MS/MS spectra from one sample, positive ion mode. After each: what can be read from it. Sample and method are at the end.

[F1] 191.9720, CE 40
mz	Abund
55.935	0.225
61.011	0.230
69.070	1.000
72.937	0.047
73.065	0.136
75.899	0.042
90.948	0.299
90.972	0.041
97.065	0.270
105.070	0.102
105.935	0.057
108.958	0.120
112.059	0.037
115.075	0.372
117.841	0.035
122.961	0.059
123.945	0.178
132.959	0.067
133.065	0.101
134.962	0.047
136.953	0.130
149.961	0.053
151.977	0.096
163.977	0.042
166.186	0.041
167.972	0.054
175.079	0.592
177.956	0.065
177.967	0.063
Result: Reads as inorganic or metal-containing ion. A better scan would help confirm this. Confidence 0.78. The spectrum may be mixed. Observed at 247 s.

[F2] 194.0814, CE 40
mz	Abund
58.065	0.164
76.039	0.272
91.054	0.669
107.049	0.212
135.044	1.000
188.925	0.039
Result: [M+H]+ of C10H11NO3, probably Phenylacetylglycine, O=C(O)CNC(=O)Cc1ccccc1. Confidence 0.89. The spectrum may be mixed. Observed at 253 s.
Chance of each structure for C10H11NO3 [M+H]+: Phenylacetylglycine, O=C(O)CNC(=O)Cc1ccccc1 (89%); not listed (11%)
Fragment ions: 58.065 C3H8N+; 76.039 C2H6NO2+; 91.054 C7H7+ benzyl/tropylium; 107.049 C7H7O+ (C3H5NO2 lost); 135.044 C8H7O2+ (C2H5NO lost)

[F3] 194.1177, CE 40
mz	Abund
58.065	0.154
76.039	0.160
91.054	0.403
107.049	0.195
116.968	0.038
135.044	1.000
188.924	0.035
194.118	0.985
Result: [M]+ of C11H16NO2; best candidate, uncertain: (4-carboxyphenyl)methyl-trimethylazanium, C[N+](C)(C)Cc1ccc(C(=O)O)cc1. Confidence 0.54. The spectrum may be mixed. Observed at 257 s.
Chance of each structure for C11H16NO2 [M]+: (4-carboxyphenyl)methyl-trimethylazanium, C[N+](C)(C)Cc1ccc(C(=O)O)cc1 (54%); (3-carboxyphenyl)methyl-trimethylazanium, C[N+](C)(C)Cc1cccc(C(=O)O)c1 (6%); not listed (40%)
Fragment ions: 58.065 C3H8N+; 76.039 C2H6NO2+; 91.054 C7H7+; 107.049 C7H7O+ (C4H9NO lost); 135.044 C8H7O2+ (C3H9N lost); 194.118 C11H16NO2+ precursor

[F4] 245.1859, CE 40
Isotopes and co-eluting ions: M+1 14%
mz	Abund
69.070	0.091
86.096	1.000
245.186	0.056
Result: Tentatively H-Leu-Ile-OH, CCC(C)C(NC(=O)C(N)CC(C)C)C(=O)O or a related isomer (C12H24N2O3, [M+H]+). Confidence 0.52. Observed at 258 s.
Chance of each structure for C12H24N2O3 [M+H]+: Isoleucylisoleucine, CCC(C)C(N)C(=O)NC(C(=O)O)C(C)CC (6%); Leucylleucine, CC(C)CC(N)C(=O)NC(CC(C)C)C(=O)O (5%); H-Leu-Ile-OH, CCC(C)C(NC(=O)C(N)CC(C)C)C(=O)O (5%); H-Ile-Leu-OH, CCC(C)C(N)C(=O)NC(CC(C)C)C(=O)O (4%); not listed (80%)
Fragment ions: 69.070 C5H9+; 86.096 C5H12N+; 245.186 C12H25N2O3+ precursor

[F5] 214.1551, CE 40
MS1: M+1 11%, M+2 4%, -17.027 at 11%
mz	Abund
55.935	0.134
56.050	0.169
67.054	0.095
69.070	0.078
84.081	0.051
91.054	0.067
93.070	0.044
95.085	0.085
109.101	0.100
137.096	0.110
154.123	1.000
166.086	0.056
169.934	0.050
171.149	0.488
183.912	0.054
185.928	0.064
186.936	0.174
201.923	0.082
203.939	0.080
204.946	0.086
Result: Ion C10H20N3O2+, likely [M+H]+ of C10H19N3O2; structure open. Confidence 0.85. Observed at 263 s.
Fragment ions: 56.050 C3H6N+; 67.054 C5H7+; 69.070 C5H9+; 84.081 C5H10N+; 91.054 C7H7+; 93.070 C7H9+; 95.085 C7H11+; 109.101 C8H13+; 137.096 C9H13O+ (CH7N3O lost); 154.123 C9H16NO+ (CH4N2O lost); 171.149 C9H19N2O+ (HNCO lost)

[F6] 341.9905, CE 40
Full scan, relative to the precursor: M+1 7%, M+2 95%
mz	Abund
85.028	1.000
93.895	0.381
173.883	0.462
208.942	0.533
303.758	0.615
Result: Reads as inorganic or metal-containing ion. Confidence 0.65. Observed at 264 s.

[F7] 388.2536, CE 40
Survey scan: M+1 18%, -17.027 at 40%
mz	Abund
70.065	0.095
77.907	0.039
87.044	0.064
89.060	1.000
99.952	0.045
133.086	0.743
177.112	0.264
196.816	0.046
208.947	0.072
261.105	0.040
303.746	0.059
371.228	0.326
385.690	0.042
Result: [M+NH4]+ of C16H34O9, probably Octaethylene glycol, OCCOCCOCCOCCOCCOCCOCCOCCO. Confidence 0.89. Observed at 267 s.
Chance of each structure for C16H34O9 [M+NH4]+: Octaethylene glycol, OCCOCCOCCOCCOCCOCCOCCOCCO (89%); not listed (11%)
Fragment ions: 87.044 C4H7O2+; 89.060 C4H9O2+ (*CCOCCO); 133.086 C6H13O3+ (*CCOCCOCCO); 177.112 C8H17O4+ (*CCOCCOCCOCCO); 371.228 C16H35O9+ (NH3 lost)

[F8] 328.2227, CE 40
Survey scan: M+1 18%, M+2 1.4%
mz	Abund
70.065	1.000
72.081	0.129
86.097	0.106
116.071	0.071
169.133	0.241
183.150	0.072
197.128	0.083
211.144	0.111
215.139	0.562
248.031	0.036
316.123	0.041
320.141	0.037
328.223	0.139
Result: Tentatively CCC(C)C(NC(=O)C1CCCN1C(=O)C(N)C(C)C)C(=O)O or a related isomer (C16H29N3O4, [M+H]+). Confidence 0.52. Observed at 267 s.
Chance of each structure for C16H29N3O4 [M+H]+: Ile-Pro-Val, CCC(C)C(N)C(=O)N1CCCC1C(=O)NC(C(=O)O)C(C)C (28%); Leu-Pro-Val, CC(C)CC(N)C(=O)N1CCCC1C(=O)NC(C(=O)O)C(C)C (10%); CCC(C)C(NC(=O)C1CCCN1C(=O)C(N)C(C)C)C(=O)O (3%); not listed (59%)
Fragment ions: 70.065 C4H8N+; 72.081 C4H10N+; 86.097 C5H12N+; 116.071 C5H10NO2+; 169.133 C9H17N2O+; 183.150 C10H19N2O+; 197.128 C10H17N2O2+; 211.144 C11H19N2O2+; 215.139 C10H19N2O3+; 328.223 C16H30N3O4+ precursor

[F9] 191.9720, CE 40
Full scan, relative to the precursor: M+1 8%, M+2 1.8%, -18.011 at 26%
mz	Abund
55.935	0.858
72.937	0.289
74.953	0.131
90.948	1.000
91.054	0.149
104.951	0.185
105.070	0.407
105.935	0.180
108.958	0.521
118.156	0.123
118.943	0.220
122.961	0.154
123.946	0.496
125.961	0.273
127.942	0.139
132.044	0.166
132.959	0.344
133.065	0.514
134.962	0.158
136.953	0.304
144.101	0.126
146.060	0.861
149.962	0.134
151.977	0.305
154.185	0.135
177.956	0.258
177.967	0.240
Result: Reads as inorganic or metal-containing ion. Confidence 0.80. Observed at 271 s.

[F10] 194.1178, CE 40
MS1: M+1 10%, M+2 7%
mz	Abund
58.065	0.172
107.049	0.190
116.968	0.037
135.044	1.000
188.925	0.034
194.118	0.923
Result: [M]+ of C11H16NO2; best candidate, uncertain: (4-carboxyphenyl)methyl-trimethylazanium, C[N+](C)(C)Cc1ccc(C(=O)O)cc1. Confidence 0.57. Observed at 284 s.
Chance of each structure for C11H16NO2 [M]+: (4-carboxyphenyl)methyl-trimethylazanium, C[N+](C)(C)Cc1ccc(C(=O)O)cc1 (57%); (3-carboxyphenyl)methyl-trimethylazanium, C[N+](C)(C)Cc1cccc(C(=O)O)c1 (6%); not listed (37%)
Fragment ions: 58.065 C3H8N+; 107.049 C7H7O+ (C4H9NO lost); 135.044 C8H7O2+ (C3H9N lost); 194.118 C11H16NO2+ precursor

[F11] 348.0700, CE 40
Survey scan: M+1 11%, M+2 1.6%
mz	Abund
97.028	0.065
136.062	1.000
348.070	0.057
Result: Tentatively adenosine 5'-monophosphate, Nc1ncnc2c1ncn2C1OC(COP(=O)(O)O)C(O)C1O or a related isomer (C10H14N5O7P, [M+H]+). Confidence 0.50. Observed at 286 s.
Chance of each structure for C10H14N5O7P [M+H]+: adenosine 5'-monophosphate, Nc1ncnc2c1ncn2C1OC(COP(=O)(O)O)C(O)C1O (39%); 2'-Adenylic acid, Nc1ncnc2c1ncn2C1OC(CO)C(O)C1OP(=O)(O)O (14%); 7-(5-O-phosphono-ribofuranosyl)-7H-purin-2-amine, N=c1nc2ncn(C3OC(COP(=O)(O)O)C(O)C3O)c2c[nH]1 (4%); Alpha-adenosine monophosphate, Nc1ncnc2ncn(C3OC(COP(=O)(O)O)C(O)C3O)c12 (4%); 3'-AMP, Nc1ncnc2c1ncn2C1OC(CO)C(OP(=O)(O)O)C1O (3%); not listed (36%)
Fragment ions: 97.028 C5H5O2+; 136.062 C5H6N5+; 348.070 C10H15N5O7P+ precursor

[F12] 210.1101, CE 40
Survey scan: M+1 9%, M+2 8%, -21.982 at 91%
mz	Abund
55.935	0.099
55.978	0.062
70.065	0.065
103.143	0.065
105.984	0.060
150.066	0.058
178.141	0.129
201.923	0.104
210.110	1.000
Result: The ion is C9H17NNaO3+. Another ion of the same compound would help confirm this. Observed at 287 s.

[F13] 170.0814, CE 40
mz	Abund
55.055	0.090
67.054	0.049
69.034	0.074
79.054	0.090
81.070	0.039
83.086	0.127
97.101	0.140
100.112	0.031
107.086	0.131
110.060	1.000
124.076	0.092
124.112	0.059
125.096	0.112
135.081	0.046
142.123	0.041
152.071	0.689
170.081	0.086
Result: Ion C8H12NO3+, likely [M+H]+ of C8H11NO3; structure open. Confidence 0.80. The spectrum may be mixed. Observed at 289 s.
Fragment ions: 55.055 C4H7+; 67.054 C5H7+; 69.034 C4H5O+; 79.054 C6H7+ (C2H5NO3 lost); 83.086 C6H11+ (C2HNO3 lost); 110.060 C6H8NO+ (C2H4O2 lost); 124.076 C7H10NO+ (CH2O2 lost); 152.071 C8H10NO2+ (H2O lost); 170.081 C8H12NO3+ precursor

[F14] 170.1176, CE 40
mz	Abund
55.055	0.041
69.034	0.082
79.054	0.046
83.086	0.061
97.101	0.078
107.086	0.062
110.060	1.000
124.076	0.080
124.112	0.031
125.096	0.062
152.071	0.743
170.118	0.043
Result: Ion C9H16NO2+, likely [M+H]+ of C9H15NO2; structure open. Confidence 0.74. The spectrum may be mixed. Observed at 289 s.
Fragment ions: 55.055 C4H7+; 69.034 C4H5O+; 79.054 C6H7+ (C3H9NO2 lost); 83.086 C6H11+ (C3H5NO2 lost); 97.101 C7H13+ (C2H3NO2 lost); 107.086 C8H11+ (CH5NO2 lost); 110.060 C6H8NO+ (C3H8O lost); 124.076 C7H10NO+ (C2H6O lost); 125.096 C8H13O+ (CH3NO lost); 170.118 C9H16NO2+ precursor

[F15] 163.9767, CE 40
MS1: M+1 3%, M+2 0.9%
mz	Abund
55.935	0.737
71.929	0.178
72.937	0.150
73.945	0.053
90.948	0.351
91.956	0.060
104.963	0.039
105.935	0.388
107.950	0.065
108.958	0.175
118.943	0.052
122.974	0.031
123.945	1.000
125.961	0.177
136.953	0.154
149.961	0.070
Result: Reads as inorganic or metal-containing ion. Confidence 0.80. Observed at 290 s.

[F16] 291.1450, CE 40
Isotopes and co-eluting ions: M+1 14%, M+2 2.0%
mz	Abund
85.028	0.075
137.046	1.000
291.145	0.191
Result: Formula candidates: C14H19N4O3+ 0.77. If right, neutral C14H18N4O3, [M+H]+. Assuming C14H19N4O3+: fragment formulas: 137.046 C5H5N4O+, 85.028 C4H5O2+. Observed at 290 s.

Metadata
Sample origin: Homo sapiens
Instrument: Thermo Q Exactive HF-X Orbitrap
This injection: material: monocytes (cultured cells); treatment: beta-glucan; method: reversed phase C18, positive mode; sample source: Cultured cells; chromatography: Reversed phase; ACQUITY UPLC BEH C18 (100 x 2.1mm,1.7um)
Dataset: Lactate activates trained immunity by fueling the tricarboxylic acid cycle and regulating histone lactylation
